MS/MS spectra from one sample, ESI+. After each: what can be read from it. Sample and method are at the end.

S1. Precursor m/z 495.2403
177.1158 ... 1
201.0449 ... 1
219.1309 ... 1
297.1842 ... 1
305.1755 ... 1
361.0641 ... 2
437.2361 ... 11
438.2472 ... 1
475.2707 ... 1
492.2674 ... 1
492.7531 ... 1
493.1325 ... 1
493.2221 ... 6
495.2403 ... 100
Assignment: Ion formula probably C20H40NaO12+. Retention 0.8 min.
Peak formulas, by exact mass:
m/z 437.2361 C20H37O10+ loss of H3NaO2
m/z 495.2403 precursor

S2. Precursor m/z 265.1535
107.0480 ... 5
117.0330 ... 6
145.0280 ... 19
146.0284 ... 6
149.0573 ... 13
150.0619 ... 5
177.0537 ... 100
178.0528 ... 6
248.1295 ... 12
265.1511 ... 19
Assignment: No confident formula. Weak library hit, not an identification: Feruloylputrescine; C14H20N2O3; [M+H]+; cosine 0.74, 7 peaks. Retention 0.9 min.

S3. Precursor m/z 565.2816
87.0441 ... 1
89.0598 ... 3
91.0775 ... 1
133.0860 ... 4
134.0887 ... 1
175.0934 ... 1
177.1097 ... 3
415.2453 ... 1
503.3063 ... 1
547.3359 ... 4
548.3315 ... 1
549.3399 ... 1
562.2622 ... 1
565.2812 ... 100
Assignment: Small ions: 133.0860 C6H13O3+, 89.0598 C4H9O2+, 87.0441 C4H7O2+. No confident formula. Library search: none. Retention 0.9 min.

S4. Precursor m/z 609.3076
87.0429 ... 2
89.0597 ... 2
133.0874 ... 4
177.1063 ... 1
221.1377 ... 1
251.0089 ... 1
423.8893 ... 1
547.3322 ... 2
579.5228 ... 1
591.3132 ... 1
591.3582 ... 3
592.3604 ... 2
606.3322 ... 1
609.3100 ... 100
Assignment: Small ions: 89.0597 C4H9O2+. No confident formula. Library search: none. Retention 1.1 min.

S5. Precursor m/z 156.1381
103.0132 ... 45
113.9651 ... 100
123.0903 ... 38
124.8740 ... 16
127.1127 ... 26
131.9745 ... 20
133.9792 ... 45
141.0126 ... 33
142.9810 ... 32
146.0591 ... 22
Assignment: Ion formula probably C9H18NO+. Retention 1.3 min.

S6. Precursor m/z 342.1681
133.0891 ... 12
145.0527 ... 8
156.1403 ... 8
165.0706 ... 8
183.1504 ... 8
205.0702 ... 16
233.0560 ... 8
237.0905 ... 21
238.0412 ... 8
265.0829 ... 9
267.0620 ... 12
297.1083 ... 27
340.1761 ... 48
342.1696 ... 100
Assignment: The ion is C20H24NO4+. A better scan would help confirm this. Retention 1.4 min.

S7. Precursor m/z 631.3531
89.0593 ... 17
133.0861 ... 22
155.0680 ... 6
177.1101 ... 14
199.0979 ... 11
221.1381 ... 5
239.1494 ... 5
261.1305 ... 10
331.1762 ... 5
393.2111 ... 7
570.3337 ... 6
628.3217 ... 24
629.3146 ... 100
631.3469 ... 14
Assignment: Small ions: 133.0861 C6H13O3+, 89.0593 C4H9O2+. No confident formula. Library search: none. Retention 1.9 min.

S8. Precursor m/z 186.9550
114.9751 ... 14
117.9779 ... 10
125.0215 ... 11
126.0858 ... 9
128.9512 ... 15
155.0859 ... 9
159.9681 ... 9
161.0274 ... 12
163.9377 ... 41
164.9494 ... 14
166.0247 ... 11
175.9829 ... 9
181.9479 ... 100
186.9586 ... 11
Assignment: Reads as inorganic or metal-containing ion. Retention 1.9 min.

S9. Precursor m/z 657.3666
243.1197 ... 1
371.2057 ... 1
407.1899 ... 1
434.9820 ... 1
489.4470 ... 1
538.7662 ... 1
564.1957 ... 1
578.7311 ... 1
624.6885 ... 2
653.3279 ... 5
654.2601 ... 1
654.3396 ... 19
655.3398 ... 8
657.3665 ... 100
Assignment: The ion is C28H58NaO15+. This ion alone may not settle the call. Retention 2.0 min.

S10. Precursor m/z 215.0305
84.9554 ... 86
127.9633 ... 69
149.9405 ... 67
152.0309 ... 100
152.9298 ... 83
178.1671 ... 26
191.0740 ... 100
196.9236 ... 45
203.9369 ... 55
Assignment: Reads as inorganic or metal-containing ion. Retention 2.2 min.

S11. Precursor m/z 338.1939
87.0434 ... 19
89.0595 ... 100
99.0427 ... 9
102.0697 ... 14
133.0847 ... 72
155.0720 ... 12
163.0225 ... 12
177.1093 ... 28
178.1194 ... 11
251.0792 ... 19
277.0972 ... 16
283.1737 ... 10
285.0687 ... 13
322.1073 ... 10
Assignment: Small ions: 89.0595 C4H9O2+, 87.0434 C4H7O2+. No confident formula. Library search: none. Retention 2.3 min.

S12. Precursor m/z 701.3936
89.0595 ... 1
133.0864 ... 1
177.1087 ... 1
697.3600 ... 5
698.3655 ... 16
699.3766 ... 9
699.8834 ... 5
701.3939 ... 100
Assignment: The ion is C30H62NaO16+. This ion alone may not settle the call. Retention 2.3 min.

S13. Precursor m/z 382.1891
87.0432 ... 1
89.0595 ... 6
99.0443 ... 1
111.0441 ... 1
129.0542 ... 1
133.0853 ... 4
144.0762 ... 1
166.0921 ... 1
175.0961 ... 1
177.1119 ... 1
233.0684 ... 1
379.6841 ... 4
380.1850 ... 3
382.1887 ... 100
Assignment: Small ions: 144.0762 C5H10N3O2+, 133.0853 C6H13O3+, 129.0542 C6H9O3+, 111.0441 C6H7O2+, 99.0443 C5H7O2+, 89.0595 C4H9O2+, 87.0432 C4H7O2+. No confident formula. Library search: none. Retention 2.4 min.

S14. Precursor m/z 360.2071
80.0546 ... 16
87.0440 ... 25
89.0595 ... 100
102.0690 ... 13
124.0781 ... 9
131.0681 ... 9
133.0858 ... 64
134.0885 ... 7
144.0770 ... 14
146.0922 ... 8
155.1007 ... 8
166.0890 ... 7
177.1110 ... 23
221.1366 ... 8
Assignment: Small ions: 133.0858 C6H13O3+, 89.0595 C4H9O2+, 87.0440 C4H7O2+. No confident formula. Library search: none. Retention 2.4 min.

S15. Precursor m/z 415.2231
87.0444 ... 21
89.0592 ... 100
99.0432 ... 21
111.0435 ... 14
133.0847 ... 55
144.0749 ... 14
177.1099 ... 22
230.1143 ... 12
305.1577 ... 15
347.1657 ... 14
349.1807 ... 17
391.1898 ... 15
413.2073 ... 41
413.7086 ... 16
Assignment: Small ions: 111.0435 C6H7O2+, 89.0592 C4H9O2+, 87.0444 C4H7O2+. No confident formula. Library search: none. Retention 2.5 min.

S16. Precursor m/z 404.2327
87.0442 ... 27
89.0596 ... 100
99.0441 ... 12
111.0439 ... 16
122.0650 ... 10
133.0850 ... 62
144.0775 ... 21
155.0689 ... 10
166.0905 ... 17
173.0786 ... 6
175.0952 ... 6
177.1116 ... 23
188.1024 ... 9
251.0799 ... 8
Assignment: Small ions: 111.0439 C6H7O2+, 99.0441 C5H7O2+, 89.0596 C4H9O2+, 87.0442 C4H7O2+. No confident formula. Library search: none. Retention 2.5 min.

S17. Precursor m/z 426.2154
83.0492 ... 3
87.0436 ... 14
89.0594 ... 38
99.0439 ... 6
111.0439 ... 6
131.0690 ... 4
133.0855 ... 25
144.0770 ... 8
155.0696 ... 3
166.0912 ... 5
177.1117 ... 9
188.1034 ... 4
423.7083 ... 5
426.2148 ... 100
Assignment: Small ions: 155.0696 C8H11O3+, 133.0855 C6H13O3+, 111.0439 C6H7O2+, 99.0439 C5H7O2+, 89.0594 C4H9O2+, 87.0436 C4H7O2+, 83.0492 C5H7O+. No confident formula. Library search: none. Retention 2.5 min.

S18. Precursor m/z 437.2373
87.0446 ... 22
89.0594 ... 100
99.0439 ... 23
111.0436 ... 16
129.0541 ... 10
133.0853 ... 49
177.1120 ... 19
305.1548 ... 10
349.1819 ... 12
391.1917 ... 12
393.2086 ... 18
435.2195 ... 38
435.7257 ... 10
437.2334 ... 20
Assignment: Tentatively Nonaethylene glycol, OCCOCCOCCOCCOCCOCCOCCOCCOCCO (C18H38O10, [M+Na]+). This ion alone may not settle the call. Retention 2.5 min.
Peak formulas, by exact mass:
m/z 87.0446 C4H7O2+
m/z 89.0594 C4H9O2+
m/z 99.0439 C5H7O2+
m/z 111.0436 C6H7O2+
m/z 129.0541 C6H9O3+
m/z 133.0853 C6H13O3+
m/z 177.1120 C8H17O4+
m/z 305.1548 C12H26NaO7+
m/z 349.1819 C14H30NaO8+ loss of C4H8O2
m/z 391.1917 C16H32NaO9+ loss of C2H6O
m/z 437.2334 precursor

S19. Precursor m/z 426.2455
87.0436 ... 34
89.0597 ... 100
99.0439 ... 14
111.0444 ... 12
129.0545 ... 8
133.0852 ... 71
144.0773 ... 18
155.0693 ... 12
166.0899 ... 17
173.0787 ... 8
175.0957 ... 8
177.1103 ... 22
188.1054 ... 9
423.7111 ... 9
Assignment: Small ions: 133.0852 C6H13O3+, 129.0545 C6H9O3+, 99.0439 C5H7O2+, 89.0597 C4H9O2+, 87.0436 C4H7O2+. No confident formula. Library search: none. Retention 2.5 min.

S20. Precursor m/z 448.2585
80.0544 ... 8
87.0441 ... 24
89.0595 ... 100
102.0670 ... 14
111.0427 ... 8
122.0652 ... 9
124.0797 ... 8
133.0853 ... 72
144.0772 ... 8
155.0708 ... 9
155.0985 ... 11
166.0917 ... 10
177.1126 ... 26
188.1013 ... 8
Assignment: Small ions: 133.0853 C6H13O3+, 89.0595 C4H9O2+, 87.0441 C4H7O2+. No confident formula. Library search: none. Retention 2.5 min.

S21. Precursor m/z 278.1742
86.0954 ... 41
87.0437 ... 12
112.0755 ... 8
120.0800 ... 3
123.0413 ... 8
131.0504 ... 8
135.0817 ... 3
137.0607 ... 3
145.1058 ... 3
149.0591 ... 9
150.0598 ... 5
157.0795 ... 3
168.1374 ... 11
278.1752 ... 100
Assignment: C16H24NO3+; most likely C16H23NO3 as [M+H]+. No structure assigned. Retention 2.9 min.
Peak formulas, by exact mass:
m/z 86.0954 C5H12N+
m/z 87.0437 C4H7O2+
m/z 112.0755 C6H10NO+
m/z 120.0800 C8H10N+
m/z 149.0591 C9H9O2+
m/z 168.1374 C10H18NO+
m/z 278.1752 precursor

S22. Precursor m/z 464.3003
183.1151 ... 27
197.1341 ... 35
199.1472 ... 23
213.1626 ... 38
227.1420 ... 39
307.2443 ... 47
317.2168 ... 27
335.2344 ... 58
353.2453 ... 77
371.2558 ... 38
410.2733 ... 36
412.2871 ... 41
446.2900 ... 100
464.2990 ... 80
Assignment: C26H42NO6+; most likely C26H41NO6 as [M+H]+. No structure assigned. Retention 2.9 min.

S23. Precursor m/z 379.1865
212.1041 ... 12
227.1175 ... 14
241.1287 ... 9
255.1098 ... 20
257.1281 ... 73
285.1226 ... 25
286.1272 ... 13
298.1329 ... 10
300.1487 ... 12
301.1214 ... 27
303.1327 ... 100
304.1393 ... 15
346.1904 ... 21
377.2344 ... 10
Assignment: Ion formula probably C22H28NaO4+. This ion alone may not settle the call. Retention 2.9 min.

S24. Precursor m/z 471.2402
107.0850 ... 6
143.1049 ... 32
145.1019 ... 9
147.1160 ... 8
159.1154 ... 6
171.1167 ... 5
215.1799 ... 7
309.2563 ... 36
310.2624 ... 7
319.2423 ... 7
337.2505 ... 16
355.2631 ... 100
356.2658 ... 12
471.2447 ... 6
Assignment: C24H39O7S+; most likely C24H38O7S as [M+H]+. No structure assigned. Retention 2.9 min.

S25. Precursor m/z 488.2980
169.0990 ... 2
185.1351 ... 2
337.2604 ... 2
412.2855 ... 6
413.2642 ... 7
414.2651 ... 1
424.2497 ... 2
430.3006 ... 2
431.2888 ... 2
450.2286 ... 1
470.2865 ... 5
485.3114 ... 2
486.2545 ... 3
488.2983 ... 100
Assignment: Tentatively glycocholic acid, CC(CCC(=O)NCC(=O)O)C1CCC2C3C(O)CC4CC(O)CCC4(C)C3CC(O)C12C or a related isomer (C26H43NO6, [M+Na]+). Retention 3.0 min.

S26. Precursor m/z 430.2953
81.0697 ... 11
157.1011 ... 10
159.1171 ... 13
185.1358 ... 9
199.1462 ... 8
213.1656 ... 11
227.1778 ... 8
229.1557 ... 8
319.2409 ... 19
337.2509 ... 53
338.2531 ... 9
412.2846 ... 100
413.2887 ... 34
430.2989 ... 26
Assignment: Likely glycocholic acid, CC(CCC(=O)NCC(=O)O)C1CCC2C3C(O)CC4CC(O)CCC4(C)C3CC(O)C12C (C26H43NO6, [M+H-2H2O]+). Class: Steroids and steroid derivatives. Retention 3.0 min.
Peak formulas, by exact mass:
m/z 81.0697 C6H9+
m/z 157.1011 C12H13+
m/z 159.1171 C12H15+
m/z 227.1778 C17H23+
m/z 319.2409 C24H31+
m/z 337.2509 C24H33O+ loss of C2H7NO3
m/z 412.2846 C26H38NO3+ loss of H2O
Chance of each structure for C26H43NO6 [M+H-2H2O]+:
74% glycocholic acid, CC(CCC(=O)NCC(=O)O)C1CCC2C3C(O)CC4CC(O)CCC4(C)C3CC(O)C12C
3% CC(CCC(=O)NCC(=O)O)C1CCC2C3(O)CCC4CC(O)CCC4(C)C3CC(O)C12C
23% other

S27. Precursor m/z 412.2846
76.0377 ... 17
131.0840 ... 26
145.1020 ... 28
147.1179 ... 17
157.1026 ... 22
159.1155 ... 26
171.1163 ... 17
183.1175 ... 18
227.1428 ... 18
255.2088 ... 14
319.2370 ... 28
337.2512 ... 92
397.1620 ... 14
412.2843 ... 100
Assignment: The ion is C26H38NO3+. Possibly formed in the source. Retention 3.0 min.

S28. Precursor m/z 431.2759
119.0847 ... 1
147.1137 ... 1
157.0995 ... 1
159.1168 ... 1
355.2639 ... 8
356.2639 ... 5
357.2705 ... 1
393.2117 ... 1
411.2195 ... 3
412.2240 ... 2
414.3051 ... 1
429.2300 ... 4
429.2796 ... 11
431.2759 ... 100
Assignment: Ion formula probably C24H40NaO5+. Retention 3.2 min.

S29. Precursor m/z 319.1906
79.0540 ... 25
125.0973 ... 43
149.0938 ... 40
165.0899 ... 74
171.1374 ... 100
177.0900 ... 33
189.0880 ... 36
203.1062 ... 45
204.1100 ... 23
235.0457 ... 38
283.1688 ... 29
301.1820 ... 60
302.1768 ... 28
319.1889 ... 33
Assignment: Ion formula probably C19H27O4+. Retention 3.3 min.

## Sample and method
Species: Homo sapiens
Mass spectrometer: maXis
Treatment: diet with fewer than 10 types of plants
Method: maXis QTOF LC-MS
Data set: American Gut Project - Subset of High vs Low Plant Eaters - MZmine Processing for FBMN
